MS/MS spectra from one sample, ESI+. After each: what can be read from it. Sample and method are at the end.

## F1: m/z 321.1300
> 50 %: 321.1315 [C15H22NaO6+ precursor] | 15–50 %: 171.1383 [C10H19O2+ (C5H3NaO4 lost)] | ≤ 15 %: 57.0705 [C4H9+], 62.9822, 71.0858 [C5H11+], 85.1016 [C6H13+], 89.0599 [C4H9O2+], 90.0632, 91.0543, 107.0699, 109.1013 [C8H13+], 133.0855 [C6H13O3+ (C9H9NaO3 lost)], 149.0232 [C8H5O3+ (C7H17NaO3 lost)], 149.1329, 151.0964 [C6H15O4+ (C9H7NaO2 lost)], 152.1013, 184.8889, 184.9799, 252.9670, 268.9786, 274.7423, 289.1238
-> Best ion formula, uncertain: C15H22NaO6+. Estimated probability 0.51. Observed at 203 s.

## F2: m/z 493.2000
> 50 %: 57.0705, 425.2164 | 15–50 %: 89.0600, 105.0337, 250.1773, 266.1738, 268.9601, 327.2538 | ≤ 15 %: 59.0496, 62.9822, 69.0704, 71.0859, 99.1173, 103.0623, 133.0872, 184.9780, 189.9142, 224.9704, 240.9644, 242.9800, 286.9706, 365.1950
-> By mass alone: 89.0600 C4H9O2+, 71.0859 C5H11+, 57.0705 C4H9+. Often a marker: 89.0600 (polyethylene glycol unit); isomers are possible. No formula scored well. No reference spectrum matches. Observed at 201 s.

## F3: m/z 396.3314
> 50 %: 89.0599 [C4H9O2+] | 15–50 %: 57.0705 [C4H9+], 71.0859 [C5H11+], 85.1015 [C6H13+], 133.0863 [C6H13O3+] | ≤ 15 %: 59.0459, 62.9822, 73.0650, 81.0701, 83.0858, 116.9722, 141.1634, 151.0968, 171.1382 [C10H19O2+], 177.1133 [C8H17O4+], 210.1114, 227.2014, 239.1501 [C10H23O6+ (C10H23N lost)], 272.8272, 296.3287, 332.1802, 379.3061 [C20H43O6+ (NH3 lost)]
-> [M+NH4]+ of C20H42O6; a weak lead is 2-[2-[2-[2-(2-decoxyethoxy)ethoxy]ethoxy]ethoxy]ethanol, CCCCCCCCCCOCCOCCOCCOCCOCCO or something close to it. Likely class: Organooxygen compounds. Estimated probability 0.52. Observed at 194 s.
Candidates for C20H42O6 [M+NH4]+, with the chance of each: 2-[2-[2-[2-(2-decoxyethoxy)ethoxy]ethoxy]ethoxy]ethanol, CCCCCCCCCCOCCOCCOCCOCCOCCO 32% | CCCCC(C)CCCCOCCOCCOCCOCCOCCO 6% | CCCCCCC(C)CCOCCOCCOCCOCCOCCO 5% | CC(C)CCCCCCCOCCOCCOCCOCCOCCO 4% | CCCCCC(C)CCCOCCOCCOCCOCCOCCO 4% | something else 49%

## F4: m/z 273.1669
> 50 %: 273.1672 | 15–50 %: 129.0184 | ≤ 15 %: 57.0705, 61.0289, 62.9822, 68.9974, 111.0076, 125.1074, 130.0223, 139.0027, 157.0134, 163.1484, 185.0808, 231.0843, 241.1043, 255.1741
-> By mass alone: 61.0289 C2H5O2+, 57.0705 C4H9+. No formula scored well. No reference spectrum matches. Observed at 202 s.

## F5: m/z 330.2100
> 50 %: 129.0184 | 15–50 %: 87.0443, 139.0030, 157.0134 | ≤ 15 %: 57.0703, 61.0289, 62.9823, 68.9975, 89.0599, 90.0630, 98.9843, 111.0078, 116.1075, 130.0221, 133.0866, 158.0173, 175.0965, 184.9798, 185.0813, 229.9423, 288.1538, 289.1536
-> By mass alone: 89.0599 C4H9O2+, 87.0443 C4H7O2+, 61.0289 C2H5O2+, 57.0703 C4H9+. No formula scored well. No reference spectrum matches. Observed at 185 s.

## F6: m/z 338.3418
> 50 %: 256.2640 [C16H34NO+ (C6H10 lost)], 338.3426 [C22H44NO+ precursor] | 15–50 %: 57.0705 [C4H9+], 69.0703 [C5H9+], 81.0702 [C6H9+], 83.0859 [C6H11+], 95.0858 [C7H11+], 97.1012 [C7H13+], 303.3051 [C22H39+ (H2O + NH3 lost)] | ≤ 15 %: 55.0549 [C4H7+], 60.0813 [C3H10N+], 71.0860 [C5H11+], 85.1014 [C6H13+], 109.1013 [C8H13+], 111.1169 [C8H15+], 114.0915 [C6H12NO+], 121.1015 [C9H13+], 134.0965, 135.1171 [C10H15+], 172.1157, 184.9805, 321.3155 [C22H41O+ (NH3 lost)]
-> Likely formula C22H43NO ([M+H]+, ion C22H44NO+). Estimated probability 0.76. Observed at 187 s.

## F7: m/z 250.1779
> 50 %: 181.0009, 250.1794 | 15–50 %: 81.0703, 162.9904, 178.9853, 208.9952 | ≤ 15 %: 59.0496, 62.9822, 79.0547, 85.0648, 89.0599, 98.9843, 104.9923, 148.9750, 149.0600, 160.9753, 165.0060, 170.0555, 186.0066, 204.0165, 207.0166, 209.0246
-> By mass alone: 89.0599 C4H9O2+, 81.0703 C6H9+, 59.0496 C3H7O+. No formula scored well. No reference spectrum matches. Observed at 197 s.

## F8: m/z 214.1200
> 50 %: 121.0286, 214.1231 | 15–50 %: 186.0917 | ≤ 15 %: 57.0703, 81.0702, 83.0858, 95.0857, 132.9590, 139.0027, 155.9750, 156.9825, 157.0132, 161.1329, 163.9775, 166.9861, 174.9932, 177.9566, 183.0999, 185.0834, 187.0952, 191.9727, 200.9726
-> By mass alone: 95.0857 C7H11+, 81.0702 C6H9+. No formula scored well. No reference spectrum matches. Observed at 204 s.

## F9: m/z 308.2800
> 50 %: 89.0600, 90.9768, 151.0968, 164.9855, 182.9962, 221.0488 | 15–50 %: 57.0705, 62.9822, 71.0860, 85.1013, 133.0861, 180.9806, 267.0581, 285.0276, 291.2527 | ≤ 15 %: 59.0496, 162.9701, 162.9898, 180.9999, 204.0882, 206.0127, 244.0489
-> Likely formula C16H34O4 ([M+NH4]+, ion C16H38NO4+). Some main peaks are unassigned, so the spectrum may be mixed. Observed at 182 s.

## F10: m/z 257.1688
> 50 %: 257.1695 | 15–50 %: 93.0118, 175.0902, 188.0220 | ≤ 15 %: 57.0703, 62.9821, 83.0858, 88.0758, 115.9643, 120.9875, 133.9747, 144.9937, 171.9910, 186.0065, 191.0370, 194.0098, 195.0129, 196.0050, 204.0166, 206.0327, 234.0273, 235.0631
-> By mass alone: 88.0758 C4H10NO+, 83.0858 C6H11+, 57.0703 C4H9+. No formula scored well. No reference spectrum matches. Observed at 194 s.

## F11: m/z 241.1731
> 50 %: 100.1123 [C6H14N+ (C7H11NS lost)], 241.1739 [C13H25N2S+ precursor] | 15–50 %: 58.0657 [C3H8N+ (C10H17NS lost)], 83.0858 [C6H11+ (C7H14N2S lost)] | ≤ 15 %: 55.0548 [C4H7+ (C9H18N2S lost)], 59.9907, 67.0546, 71.0493, 77.0172, 81.0702 [C6H9+ (C7H16N2S lost)], 84.0810, 89.0599, 90.0632, 90.9769, 95.0854, 101.1157, 109.1011, 123.1170 [C9H15+ (C4H10N2S lost)], 140.1437, 142.0690 [C7H12NS+ (C6H13N lost)], 159.0951 [C7H15N2S+ (C6H10 lost)], 200.2012
-> [M+H]+ of C13H24N2S; probably N,N'-Dicyclohexylthiourea, S=C(NC1CCCCC1)NC1CCCCC1 or a near isomer. Likely class: Thioureas. Estimated probability 0.85. Observed at 196 s.
Candidates for C13H24N2S [M+H]+, with the chance of each: N,N'-Dicyclohexylthiourea, S=C(NC1CCCCC1)NC1CCCCC1 43% | something else 57%

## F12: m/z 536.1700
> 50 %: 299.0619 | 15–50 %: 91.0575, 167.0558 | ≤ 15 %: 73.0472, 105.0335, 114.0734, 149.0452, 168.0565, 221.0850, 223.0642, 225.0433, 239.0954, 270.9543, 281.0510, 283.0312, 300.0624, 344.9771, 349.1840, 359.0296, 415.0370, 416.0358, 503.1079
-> Likely siloxane background ion. Estimated probability 0.95. Observed at 196 s.

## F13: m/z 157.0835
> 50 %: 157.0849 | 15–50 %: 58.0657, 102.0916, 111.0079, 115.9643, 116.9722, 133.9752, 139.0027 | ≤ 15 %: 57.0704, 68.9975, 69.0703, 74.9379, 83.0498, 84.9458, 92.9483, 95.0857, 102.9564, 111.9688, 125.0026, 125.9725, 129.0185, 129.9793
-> By mass alone: 83.0498 C5H7O+, 57.0704 C4H9+. No formula scored well. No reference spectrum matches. Observed at 198 s.

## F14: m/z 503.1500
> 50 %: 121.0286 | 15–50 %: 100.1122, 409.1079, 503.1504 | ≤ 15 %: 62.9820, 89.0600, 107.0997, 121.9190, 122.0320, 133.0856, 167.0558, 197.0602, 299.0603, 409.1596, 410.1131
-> By mass alone: 100.1122 C6H14N+. Ranked ion formulas (unconfirmed): C20H27N2O13+ (score 0.13, explains 86%). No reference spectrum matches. Observed at 200 s.

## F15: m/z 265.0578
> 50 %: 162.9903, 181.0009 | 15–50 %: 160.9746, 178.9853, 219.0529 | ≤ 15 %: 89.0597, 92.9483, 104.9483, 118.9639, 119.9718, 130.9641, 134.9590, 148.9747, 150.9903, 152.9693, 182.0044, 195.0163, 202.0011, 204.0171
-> Neutral losses: CH2O2 to 219.0529. Ranked ion formulas (unconfirmed): C8H14N2O6P+ (score 0.18, explains 85%). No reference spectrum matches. Observed at 198 s.

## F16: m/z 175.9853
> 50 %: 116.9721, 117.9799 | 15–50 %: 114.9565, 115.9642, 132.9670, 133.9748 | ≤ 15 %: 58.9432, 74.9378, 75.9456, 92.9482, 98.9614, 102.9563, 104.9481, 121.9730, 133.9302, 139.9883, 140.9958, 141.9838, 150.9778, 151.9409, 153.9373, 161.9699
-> Likely inorganic or metal-containing ion. Estimated probability 0.80. Observed at 182 s.

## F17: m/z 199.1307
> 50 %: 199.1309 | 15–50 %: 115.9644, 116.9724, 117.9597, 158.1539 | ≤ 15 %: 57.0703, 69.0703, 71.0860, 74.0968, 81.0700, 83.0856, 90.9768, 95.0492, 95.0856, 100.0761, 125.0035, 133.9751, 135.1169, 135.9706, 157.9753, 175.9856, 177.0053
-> By mass alone: 74.0968 C4H12N+, 71.0860 C5H11+, 57.0703 C4H9+. No formula scored well. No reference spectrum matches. Observed at 184 s.

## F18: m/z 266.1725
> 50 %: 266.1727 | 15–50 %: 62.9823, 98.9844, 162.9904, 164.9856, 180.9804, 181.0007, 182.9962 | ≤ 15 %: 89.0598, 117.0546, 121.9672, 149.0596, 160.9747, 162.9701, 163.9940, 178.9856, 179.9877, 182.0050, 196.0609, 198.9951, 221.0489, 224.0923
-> By mass alone: 117.0546 C5H9O3+, 89.0598 C4H9O2+. No formula scored well. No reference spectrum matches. Observed at 199 s.

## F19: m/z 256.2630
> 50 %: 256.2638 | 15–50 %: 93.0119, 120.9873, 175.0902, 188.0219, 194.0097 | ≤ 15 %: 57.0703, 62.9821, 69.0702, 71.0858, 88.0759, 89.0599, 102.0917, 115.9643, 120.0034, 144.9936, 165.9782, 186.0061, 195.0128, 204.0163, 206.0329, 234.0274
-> Best ion formula, uncertain: C16H34NO+. Possibly formed in the source. Some main peaks are unassigned, so the spectrum may be mixed. Observed at 191 s.

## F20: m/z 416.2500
> 50 %: 73.0288 [C3H5O2+], 89.0599 [C4H9O2+], 133.0862 [C6H13O3+] | 15–50 %: 177.1128 [C8H17O4+], 371.2286 [C16H35O9+ (CH3NO lost)] | ≤ 15 %: 62.9823, 87.0444 [C4H7O2+], 117.0183 [C4H5O4+], 117.0543, 184.9798, 213.0103, 283.1760, 292.9184, 393.1436
-> Likely formula C17H34O10 ([M+NH4]+, ion C17H38NO10+). Likely class: Carboxylic acids and derivatives. Estimated probability 0.90. Observed at 192 s.
Candidates for C17H34O10 [M+NH4]+, with the chance of each: O=COCCOCCOCCOCCOCCOCCOCCOCCO (in silico) 21% | something else 79%

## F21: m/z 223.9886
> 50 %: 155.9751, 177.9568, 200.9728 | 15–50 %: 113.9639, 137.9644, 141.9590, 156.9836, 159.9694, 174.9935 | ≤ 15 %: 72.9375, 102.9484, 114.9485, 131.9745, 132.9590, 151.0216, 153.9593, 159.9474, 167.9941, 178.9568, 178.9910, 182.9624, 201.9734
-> Likely inorganic or metal-containing ion. Estimated probability 0.80. Observed at 185 s.

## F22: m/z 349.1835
> 50 %: 74.0968, 89.0599 [C4H9O2+] | 15–50 %: 57.0705 [C4H9+], 71.0860 [C5H11+], 85.1014 [C6H13+], 87.0442 [C4H7O2+], 133.0859 [C6H13O3+], 135.0395, 151.0968 [C6H15O4+ (C8H15NaO4 lost)], 227.2016, 279.0944, 333.1530 [C13H26NaO8+ (CH4 lost)] | ≤ 15 %: 62.9822, 73.0286, 81.0186, 90.9769, 101.0601, 107.0703, 194.1163, 214.9898, 268.0621, 283.0546
-> Best ion formula, uncertain: C14H30NaO8+. Estimated probability 0.55. Observed at 192 s.

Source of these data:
Instrument: Q Exactive
This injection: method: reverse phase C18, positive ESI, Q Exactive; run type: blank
Title: ABX 3D Mouse Plates 1-16
